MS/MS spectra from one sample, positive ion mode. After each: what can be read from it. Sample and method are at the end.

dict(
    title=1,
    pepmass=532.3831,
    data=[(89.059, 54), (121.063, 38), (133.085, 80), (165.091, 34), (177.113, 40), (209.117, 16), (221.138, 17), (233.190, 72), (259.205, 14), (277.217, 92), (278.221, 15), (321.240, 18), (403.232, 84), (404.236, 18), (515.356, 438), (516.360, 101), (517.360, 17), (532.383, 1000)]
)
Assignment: [M+NH4]+ of C28H50O8, probably CC(C)(C)CC(C)(C)c1ccc(OCCOCCOCCOCCOCCOCCOCCO)cc1. Retention time: 13.1 min.
Possible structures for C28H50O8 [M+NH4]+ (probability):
- CC(C)(C)CC(C)(C)c1ccc(OCCOCCOCCOCCOCCOCCOCCO)cc1: 76%
- CCCCCC(C)(C)c1ccc(OCCOCCOCCOCCOCCOCCOCCO)cc1: 4%
- not listed: 20%
Peak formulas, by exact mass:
- 121.063: C8H9O+
- 165.091: C10H13O2+
- 277.217: C18H29O2+ from *CCOCCOc1ccc(C(C)(C)CC(C)(C)C)cc1
- 403.232: C20H35O8+ from *c1ccc(OCCOCCOCCOCCOCCOCCOCCO)cc1
- 515.356: C28H51O8+
- 532.383: C28H54NO8+ precursor

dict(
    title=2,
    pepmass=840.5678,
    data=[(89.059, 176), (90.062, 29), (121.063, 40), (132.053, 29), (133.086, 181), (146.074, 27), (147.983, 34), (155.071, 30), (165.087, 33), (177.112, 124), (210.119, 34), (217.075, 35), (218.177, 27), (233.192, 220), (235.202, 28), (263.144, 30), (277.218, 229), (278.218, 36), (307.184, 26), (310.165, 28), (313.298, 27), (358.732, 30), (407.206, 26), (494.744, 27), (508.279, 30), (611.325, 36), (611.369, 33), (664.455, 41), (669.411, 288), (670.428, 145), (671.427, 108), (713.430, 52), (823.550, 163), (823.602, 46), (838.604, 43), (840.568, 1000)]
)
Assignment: The ion is C42H82NO15+. This scan alone may not settle the call. Retention time: 13.1 min.

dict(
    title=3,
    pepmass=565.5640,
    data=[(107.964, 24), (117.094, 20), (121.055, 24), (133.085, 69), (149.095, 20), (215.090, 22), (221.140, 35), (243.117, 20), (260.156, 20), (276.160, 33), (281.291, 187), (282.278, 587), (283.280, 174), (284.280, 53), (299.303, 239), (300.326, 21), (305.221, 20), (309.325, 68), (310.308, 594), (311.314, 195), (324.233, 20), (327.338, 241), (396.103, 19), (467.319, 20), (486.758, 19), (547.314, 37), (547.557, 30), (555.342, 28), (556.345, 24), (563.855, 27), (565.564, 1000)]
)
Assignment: Likely N-[2-(hexadecanoylamino)ethyl]octadecanamide, CCCCCCCCCCCCCCCCCC(=O)NCCNC(=O)CCCCCCCCCCCCCCC or a close isomer (C36H72N2O2, [M+H]+). Retention time: 13.1 min.
Possible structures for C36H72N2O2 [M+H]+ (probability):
- N-[2-(hexadecanoylamino)ethyl]octadecanamide, CCCCCCCCCCCCCCCCCC(=O)NCCNC(=O)CCCCCCCCCCCCCCC: 71%
- not listed: 29%
Peak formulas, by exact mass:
- 282.278: C18H36NO+
- 299.303: C18H39N2O+
- 309.325: C20H41N2+
- 310.308: C20H40NO+
- 327.338: C20H43N2O+
- 547.557: C36H71N2O+
- 565.564: C36H73N2O2+ precursor

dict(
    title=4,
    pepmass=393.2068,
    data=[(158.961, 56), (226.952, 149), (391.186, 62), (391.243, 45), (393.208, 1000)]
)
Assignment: The ion is C16H34NaO9+. This ion alone may not settle the call. Retention time: 13.1 min.

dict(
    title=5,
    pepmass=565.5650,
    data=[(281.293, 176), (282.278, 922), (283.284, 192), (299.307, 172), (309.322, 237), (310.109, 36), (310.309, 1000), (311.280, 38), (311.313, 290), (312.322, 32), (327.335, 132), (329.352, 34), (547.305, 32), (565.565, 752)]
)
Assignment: Likely N-[2-(hexadecanoylamino)ethyl]octadecanamide, CCCCCCCCCCCCCCCCCC(=O)NCCNC(=O)CCCCCCCCCCCCCCC or a close isomer (C36H72N2O2, [M+H]+). Retention time: 13.2 min.
Possible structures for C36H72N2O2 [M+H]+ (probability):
- N-[2-(hexadecanoylamino)ethyl]octadecanamide, CCCCCCCCCCCCCCCCCC(=O)NCCNC(=O)CCCCCCCCCCCCCCC: 72%
- not listed: 28%
Peak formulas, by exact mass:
- 281.293: C18H37N2+
- 282.278: C18H36NO+
- 299.307: C18H39N2O+
- 309.322: C20H41N2+
- 310.309: C20H40NO+
- 327.335: C20H43N2O+
- 565.565: C36H73N2O2+ precursor

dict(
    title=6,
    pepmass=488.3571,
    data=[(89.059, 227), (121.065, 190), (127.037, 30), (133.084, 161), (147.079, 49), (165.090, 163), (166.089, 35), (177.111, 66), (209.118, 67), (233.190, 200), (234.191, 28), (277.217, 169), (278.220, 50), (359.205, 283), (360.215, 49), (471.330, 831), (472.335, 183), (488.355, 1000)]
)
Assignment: [M+NH4]+ of C26H46O7, probably CC(C)(C)CC(C)(C)c1ccc(OCCOCCOCCOCCOCCOCCO)cc1. Retention time: 13.2 min.
Possible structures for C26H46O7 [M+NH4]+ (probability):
- CC(C)(C)CC(C)(C)c1ccc(OCCOCCOCCOCCOCCOCCO)cc1: 75%
- not listed: 25%
Peak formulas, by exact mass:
- 121.065: C8H9O+
- 147.079: C10H11O+
- 165.090: C10H13O2+
- 209.118: C12H17O3+
- 359.205: C18H31O7+ from *c1ccc(OCCOCCOCCOCCOCCOCCO)cc1
- 471.330: C26H47O7+
- 488.355: C26H50NO7+ precursor

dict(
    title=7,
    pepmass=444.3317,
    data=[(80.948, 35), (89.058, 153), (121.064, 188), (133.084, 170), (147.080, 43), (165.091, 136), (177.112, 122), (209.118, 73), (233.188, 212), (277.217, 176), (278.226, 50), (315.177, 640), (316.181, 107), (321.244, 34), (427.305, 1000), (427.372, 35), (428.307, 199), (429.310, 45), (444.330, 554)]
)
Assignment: [M+NH4]+ of C24H42O6, probably CC(C)(C)CC(C)(C)c1ccc(OCCOCCOCCOCCOCCO)cc1. Retention time: 13.2 min.
Possible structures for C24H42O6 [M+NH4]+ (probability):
- CC(C)(C)CC(C)(C)c1ccc(OCCOCCOCCOCCOCCO)cc1: 74%
- CCCCCC(C)(C)c1ccc(OCCOCCOCCOCCOCCO)cc1: 5%
- not listed: 21%
Peak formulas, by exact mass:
- 121.064: C8H9O+
- 147.080: C10H11O+
- 165.091: C10H13O2+
- 209.118: C12H17O3+
- 315.177: C16H27O6+ from *c1ccc(OCCOCCOCCOCCOCCO)cc1
- 427.305: C24H43O6+
- 444.330: C24H46NO6+ precursor

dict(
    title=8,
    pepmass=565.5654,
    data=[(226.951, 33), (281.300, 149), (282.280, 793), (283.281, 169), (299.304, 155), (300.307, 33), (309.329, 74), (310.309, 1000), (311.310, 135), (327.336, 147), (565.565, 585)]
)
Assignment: Likely N-[2-(hexadecanoylamino)ethyl]octadecanamide, CCCCCCCCCCCCCCCCCC(=O)NCCNC(=O)CCCCCCCCCCCCCCC or a close isomer (C36H72N2O2, [M+H]+). Retention time: 13.2 min.
Possible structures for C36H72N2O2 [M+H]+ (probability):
- N-[2-(hexadecanoylamino)ethyl]octadecanamide, CCCCCCCCCCCCCCCCCC(=O)NCCNC(=O)CCCCCCCCCCCCCCC: 72%
- not listed: 28%
Peak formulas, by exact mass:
- 282.280: C18H36NO+
- 299.304: C18H39N2O+
- 310.309: C20H40NO+
- 327.336: C20H43N2O+
- 565.565: C36H73N2O2+ precursor

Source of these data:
Species: Citrus sinensis
Mass spectrometer: maXis 4G
Study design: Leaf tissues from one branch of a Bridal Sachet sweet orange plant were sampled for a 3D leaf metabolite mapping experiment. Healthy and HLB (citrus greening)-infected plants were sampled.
Extract: ethanol (100%)
Material: leaf
Data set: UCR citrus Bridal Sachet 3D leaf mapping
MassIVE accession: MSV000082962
